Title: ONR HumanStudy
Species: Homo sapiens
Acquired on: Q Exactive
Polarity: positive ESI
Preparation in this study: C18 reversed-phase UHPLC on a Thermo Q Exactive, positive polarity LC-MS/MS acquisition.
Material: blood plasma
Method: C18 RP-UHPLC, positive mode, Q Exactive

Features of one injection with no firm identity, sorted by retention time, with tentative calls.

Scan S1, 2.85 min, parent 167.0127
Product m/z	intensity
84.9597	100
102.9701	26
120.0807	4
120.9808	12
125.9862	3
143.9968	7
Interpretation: Likely inorganic or metal-containing ion. Estimated probability 0.80.

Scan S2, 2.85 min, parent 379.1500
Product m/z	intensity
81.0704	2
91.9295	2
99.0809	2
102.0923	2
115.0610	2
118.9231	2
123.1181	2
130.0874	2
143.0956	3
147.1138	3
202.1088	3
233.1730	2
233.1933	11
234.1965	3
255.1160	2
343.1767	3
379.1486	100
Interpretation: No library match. Formula: undetermined. By mass alone: 102.0923 C5H12NO+, 99.0809 C6H11O+, 81.0704 C6H9+.

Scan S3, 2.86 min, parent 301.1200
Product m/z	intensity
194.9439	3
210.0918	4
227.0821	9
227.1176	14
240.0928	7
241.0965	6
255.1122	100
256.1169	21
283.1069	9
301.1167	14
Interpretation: Fragment formulas: 283.1069 C16H15N2O3+, 255.1122 C15H15N2O2+, 241.0965 C14H13N2O2+, 227.1176 C14H15N2O+, 227.0821 C13H11N2O2+. Ion C16H17N2O4+, likely [M+H]+ of C16H16N2O4; structure open. Estimated probability 0.83.
Chance of each structure for C16H16N2O4 [M+H]+: C=CC1=C(C)C(=CC2=C(C)C(=CCC(=O)O)C(=O)N2)NC1=O (in silico) 5% | C=CC1=C(C)C(=O)NC1=CC1=C(C)C(=CCC(=O)O)C(=O)N1 (in silico) 5% | other 90%

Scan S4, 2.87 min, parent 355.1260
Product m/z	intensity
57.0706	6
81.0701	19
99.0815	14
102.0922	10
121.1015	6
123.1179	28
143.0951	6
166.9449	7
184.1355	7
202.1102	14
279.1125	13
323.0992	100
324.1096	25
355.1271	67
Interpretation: Best ion formula, uncertain: C17H20N2NaO5+. Estimated probability 0.77.

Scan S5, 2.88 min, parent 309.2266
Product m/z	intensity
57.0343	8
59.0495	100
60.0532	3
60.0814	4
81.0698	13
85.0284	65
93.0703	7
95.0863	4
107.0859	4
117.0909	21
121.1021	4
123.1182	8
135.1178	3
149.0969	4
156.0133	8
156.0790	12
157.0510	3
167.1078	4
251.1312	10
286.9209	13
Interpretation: [M+H]+ of C15H32O6; best candidate, uncertain: PPG (5), CC(O)COC(C)COC(C)COC(C)COC(C)CO. Likely class: Organooxygen compounds. Estimated probability 0.58.
Chance of each structure for C15H32O6 [M+H]+: PPG (5), CC(O)COC(C)COC(C)COC(C)COC(C)CO 58% | CC(O)COCC(C)OC(C)COCC(C)OC(C)CO 3% | other 39%

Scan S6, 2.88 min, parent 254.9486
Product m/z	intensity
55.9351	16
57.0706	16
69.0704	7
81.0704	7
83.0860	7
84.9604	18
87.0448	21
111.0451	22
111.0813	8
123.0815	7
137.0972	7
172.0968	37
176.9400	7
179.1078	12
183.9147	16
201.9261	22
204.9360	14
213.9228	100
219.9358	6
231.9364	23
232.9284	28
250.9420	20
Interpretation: Likely inorganic or metal-containing ion. A better scan would help confirm this. Estimated probability 0.76.

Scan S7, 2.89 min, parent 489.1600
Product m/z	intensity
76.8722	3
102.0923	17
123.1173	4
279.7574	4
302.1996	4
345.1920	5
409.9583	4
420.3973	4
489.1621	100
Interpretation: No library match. Formula: undetermined. By mass alone: 123.1173 C9H15+, 102.0923 C5H12NO+.

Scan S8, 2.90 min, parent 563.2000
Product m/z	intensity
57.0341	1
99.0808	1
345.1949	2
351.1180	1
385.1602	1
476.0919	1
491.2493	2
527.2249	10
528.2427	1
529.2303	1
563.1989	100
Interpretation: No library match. Formula: undetermined. Neutral losses: HCl to 527.2249. By mass alone: 99.0808 C6H11O+, 57.0341 C3H5O+.

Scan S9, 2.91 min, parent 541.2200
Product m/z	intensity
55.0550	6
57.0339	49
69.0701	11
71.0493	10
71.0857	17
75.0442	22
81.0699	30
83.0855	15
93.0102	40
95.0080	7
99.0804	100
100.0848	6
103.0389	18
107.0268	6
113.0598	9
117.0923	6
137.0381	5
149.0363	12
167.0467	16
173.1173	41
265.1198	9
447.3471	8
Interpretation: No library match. Candidate ion formulas, none certain: C26H38O10P+ 0.13. By mass alone: 103.0389 C4H7O3+, 83.0855 C6H11+, 81.0699 C6H9+, 75.0442 C3H7O2+, 71.0857 C5H11+, 71.0493 C4H7O+, 69.0701 C5H9+, 57.0339 C3H5O+.

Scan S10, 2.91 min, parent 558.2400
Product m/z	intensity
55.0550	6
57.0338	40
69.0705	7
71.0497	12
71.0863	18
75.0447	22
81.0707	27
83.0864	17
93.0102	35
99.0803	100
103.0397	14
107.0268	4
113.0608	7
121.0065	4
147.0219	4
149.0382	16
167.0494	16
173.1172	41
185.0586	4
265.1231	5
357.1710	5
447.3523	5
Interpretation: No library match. Formula: undetermined. By mass alone: 103.0397 C4H7O3+, 83.0864 C6H11+, 81.0707 C6H9+, 75.0447 C3H7O2+, 71.0863 C5H11+, 71.0497 C4H7O+, 69.0705 C5H9+, 57.0338 C3H5O+.

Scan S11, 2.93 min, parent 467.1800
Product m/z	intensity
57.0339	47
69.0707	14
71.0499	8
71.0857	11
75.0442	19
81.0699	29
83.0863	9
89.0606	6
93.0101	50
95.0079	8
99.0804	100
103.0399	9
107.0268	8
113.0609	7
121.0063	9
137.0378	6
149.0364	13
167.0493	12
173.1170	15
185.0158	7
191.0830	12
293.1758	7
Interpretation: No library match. Formula: undetermined. By mass alone: 89.0606 C4H9O2+, 83.0863 C6H11+, 81.0699 C6H9+, 75.0442 C3H7O2+, 71.0857 C5H11+, 71.0499 C4H7O+, 69.0707 C5H9+, 57.0339 C3H5O+.

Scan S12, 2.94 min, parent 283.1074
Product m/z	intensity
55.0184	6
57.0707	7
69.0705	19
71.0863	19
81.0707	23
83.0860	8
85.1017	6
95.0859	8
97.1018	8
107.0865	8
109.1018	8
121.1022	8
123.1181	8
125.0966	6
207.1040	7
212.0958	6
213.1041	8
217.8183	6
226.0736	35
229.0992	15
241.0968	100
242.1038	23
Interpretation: Best ion formula, uncertain: C16H15N2O3+. Another ion of the same compound would help confirm this. Estimated probability 0.84.

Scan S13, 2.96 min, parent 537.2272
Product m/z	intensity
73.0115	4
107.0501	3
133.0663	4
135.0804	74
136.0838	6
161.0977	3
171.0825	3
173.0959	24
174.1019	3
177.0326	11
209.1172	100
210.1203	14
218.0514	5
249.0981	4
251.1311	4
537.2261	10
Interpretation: Best ion formula, uncertain: C26H37N2O8S+. Estimated probability 0.84.

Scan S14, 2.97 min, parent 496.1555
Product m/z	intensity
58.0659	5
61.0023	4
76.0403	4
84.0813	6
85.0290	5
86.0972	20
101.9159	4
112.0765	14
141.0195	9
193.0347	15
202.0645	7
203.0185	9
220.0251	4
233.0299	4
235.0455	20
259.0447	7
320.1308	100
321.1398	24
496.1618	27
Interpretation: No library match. Candidate ion formulas, none certain: C21H26N3O11+ 0.34. By mass alone: 112.0765 C6H10NO+, 86.0972 C5H12N+, 84.0813 C5H10N+. Often a marker: 86.0972 (leucine or isoleucine immonium); isomers are possible.

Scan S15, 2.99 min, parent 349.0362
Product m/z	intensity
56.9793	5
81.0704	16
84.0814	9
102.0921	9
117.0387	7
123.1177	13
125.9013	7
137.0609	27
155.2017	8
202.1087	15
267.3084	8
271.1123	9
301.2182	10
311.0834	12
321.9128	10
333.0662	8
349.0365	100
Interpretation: Best ion formula, uncertain: C12H14KN4O4S+. A better scan would help confirm this.

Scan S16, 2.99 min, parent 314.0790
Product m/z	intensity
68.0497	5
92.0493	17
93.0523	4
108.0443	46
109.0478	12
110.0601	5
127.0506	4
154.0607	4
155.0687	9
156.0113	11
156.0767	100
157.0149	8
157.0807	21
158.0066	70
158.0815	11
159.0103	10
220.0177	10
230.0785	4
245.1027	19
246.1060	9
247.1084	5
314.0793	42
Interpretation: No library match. Formula: undetermined. By mass alone: 158.0815 C7H12NO3+, 92.0493 C6H6N+, 68.0497 C4H6N+.

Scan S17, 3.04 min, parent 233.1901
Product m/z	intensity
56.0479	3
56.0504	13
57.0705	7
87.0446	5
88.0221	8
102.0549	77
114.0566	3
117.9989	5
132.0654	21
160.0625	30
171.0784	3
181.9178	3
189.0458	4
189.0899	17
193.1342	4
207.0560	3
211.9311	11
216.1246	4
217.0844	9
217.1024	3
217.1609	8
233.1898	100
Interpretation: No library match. Formula: undetermined. By mass alone: 57.0705 C4H9+.

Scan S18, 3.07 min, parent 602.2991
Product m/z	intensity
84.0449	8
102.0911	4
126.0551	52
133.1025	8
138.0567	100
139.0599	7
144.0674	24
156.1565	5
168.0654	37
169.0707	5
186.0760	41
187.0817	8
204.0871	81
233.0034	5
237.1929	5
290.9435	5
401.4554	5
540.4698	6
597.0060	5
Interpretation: Best ion formula, uncertain: C29H48NO10S+. Estimated probability 0.61.

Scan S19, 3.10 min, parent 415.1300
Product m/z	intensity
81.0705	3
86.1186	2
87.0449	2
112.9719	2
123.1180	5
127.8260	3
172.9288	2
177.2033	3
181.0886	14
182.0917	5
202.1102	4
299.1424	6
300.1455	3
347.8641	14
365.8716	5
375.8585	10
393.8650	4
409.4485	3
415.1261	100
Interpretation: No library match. Formula: undetermined. By mass alone: 87.0449 C4H7O2+, 81.0705 C6H9+.

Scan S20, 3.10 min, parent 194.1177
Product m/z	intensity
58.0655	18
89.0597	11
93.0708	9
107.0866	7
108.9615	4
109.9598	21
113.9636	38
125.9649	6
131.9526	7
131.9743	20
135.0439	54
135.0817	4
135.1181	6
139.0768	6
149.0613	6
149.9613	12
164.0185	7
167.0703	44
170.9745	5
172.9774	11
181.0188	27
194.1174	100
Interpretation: Ion C11H16NO2+, likely [M+H]+ of C11H15NO2; structure open.

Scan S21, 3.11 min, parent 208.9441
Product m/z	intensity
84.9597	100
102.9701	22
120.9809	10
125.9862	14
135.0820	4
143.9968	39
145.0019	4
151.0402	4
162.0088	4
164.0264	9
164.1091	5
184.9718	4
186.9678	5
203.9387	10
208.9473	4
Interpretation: Likely inorganic or metal-containing ion. Estimated probability 0.80.

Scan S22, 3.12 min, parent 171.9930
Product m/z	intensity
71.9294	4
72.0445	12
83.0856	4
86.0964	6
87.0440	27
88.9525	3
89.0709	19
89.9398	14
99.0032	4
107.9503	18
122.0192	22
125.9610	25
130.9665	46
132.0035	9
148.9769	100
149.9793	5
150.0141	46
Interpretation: Likely inorganic or metal-containing ion. Estimated probability 0.80.
